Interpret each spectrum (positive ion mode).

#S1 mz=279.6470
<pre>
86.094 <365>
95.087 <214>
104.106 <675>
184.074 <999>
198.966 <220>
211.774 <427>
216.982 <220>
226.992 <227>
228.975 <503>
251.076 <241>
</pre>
Formula: undetermined. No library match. Retention time: 4.2 min.

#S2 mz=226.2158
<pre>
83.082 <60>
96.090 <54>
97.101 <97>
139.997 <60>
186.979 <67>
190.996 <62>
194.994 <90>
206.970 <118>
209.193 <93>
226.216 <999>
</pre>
Best ion formula, uncertain: C14H28NO+. This scan alone may not settle the call. Retention time: 4.4 min.

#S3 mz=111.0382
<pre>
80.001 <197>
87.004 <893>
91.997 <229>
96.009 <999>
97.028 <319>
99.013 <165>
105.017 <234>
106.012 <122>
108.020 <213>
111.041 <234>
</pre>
Formula: undetermined. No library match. Retention time: 4.8 min.

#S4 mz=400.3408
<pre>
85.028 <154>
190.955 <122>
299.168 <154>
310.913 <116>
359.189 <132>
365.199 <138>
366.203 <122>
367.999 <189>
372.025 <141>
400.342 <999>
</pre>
Composition C23H46NO4+; not identified further. This scan alone may not settle the call. Retention time: 4.8 min.

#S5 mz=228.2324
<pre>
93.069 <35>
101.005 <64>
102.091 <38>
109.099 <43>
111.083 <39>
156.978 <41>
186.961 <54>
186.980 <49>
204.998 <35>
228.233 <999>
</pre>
Best ion formula, uncertain: C14H30NO+. Retention time: 5.1 min.

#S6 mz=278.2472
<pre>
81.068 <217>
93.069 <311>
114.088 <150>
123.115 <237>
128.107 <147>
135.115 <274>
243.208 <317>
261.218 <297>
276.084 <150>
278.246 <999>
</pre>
Best ion formula, uncertain: C18H32NO+. Retention time: 5.3 min.

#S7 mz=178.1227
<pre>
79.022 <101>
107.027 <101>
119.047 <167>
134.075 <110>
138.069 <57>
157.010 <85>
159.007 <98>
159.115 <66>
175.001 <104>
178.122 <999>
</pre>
Best ion formula, uncertain: C11H16NO+. This scan alone may not settle the call. Retention time: 5.3 min.

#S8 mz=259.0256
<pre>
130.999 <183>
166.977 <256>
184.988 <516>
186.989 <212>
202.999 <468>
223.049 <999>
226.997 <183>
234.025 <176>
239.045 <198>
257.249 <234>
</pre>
Likely iron adduct ion: FeC9H15O5+. This scan alone may not settle the call. Confidence 0.75. Retention time: 5.4 min.

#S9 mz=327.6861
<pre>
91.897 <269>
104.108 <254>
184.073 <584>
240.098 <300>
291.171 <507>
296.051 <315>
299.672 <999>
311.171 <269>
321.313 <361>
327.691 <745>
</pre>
Formula: undetermined. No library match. Retention time: 5.4 min.

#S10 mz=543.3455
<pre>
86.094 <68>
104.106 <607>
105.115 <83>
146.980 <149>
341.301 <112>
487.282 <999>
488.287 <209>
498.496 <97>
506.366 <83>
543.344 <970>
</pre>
Neutral losses: C4H8 to 487.282. Formula: undetermined. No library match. Retention time: 5.4 min.

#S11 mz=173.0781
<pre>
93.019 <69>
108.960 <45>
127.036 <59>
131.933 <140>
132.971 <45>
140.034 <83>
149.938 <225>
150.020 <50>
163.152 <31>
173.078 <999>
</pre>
Neutral losses: C2H6O to 127.036. Formula: undetermined. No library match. Retention time: 5.5 min.

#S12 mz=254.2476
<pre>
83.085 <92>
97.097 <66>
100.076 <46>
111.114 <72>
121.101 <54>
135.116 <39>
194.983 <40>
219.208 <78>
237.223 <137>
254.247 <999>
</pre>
Likely the lipid FA 16:1 amide (C16H31NO, [M+H]+). Retention time: 5.6 min.

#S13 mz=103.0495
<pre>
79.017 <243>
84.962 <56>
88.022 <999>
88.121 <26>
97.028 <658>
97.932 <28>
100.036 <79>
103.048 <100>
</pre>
Best ion formula, uncertain: C3H7N2O2+. This scan alone may not settle the call. Some main peaks are unassigned, so the spectrum may be mixed. Retention time: 5.7 min.

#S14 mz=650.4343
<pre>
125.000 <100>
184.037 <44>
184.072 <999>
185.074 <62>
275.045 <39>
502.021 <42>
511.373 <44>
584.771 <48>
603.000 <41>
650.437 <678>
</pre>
A weak lead: PC 25:1;O, C33H64NO9P, [M+H]+. This scan alone may not settle the call. Confidence 0.64. Retention time: 6.1 min.
Peak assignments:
- m/z 125.000 C2H6O4P+
- m/z 184.037 C4H11NO5P+
- m/z 184.072 C5H15NO4P+
- m/z 511.373 C26H56O7P+
- m/z 650.437 C33H65NO9P+ (precursor)

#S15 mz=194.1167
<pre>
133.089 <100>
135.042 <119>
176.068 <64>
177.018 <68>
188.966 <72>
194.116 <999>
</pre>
Best ion formula, uncertain: C11H16NO2+. This scan alone may not settle the call. Retention time: 6.1 min.

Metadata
Source: Mus musculus
Acquired on: Bruker impact HD (Q-TOF)
Preparation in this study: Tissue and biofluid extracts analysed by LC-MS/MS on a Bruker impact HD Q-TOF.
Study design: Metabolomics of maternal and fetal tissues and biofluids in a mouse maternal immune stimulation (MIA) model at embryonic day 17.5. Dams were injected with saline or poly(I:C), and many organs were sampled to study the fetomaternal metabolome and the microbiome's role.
Time: embryonic day 17.5
Study: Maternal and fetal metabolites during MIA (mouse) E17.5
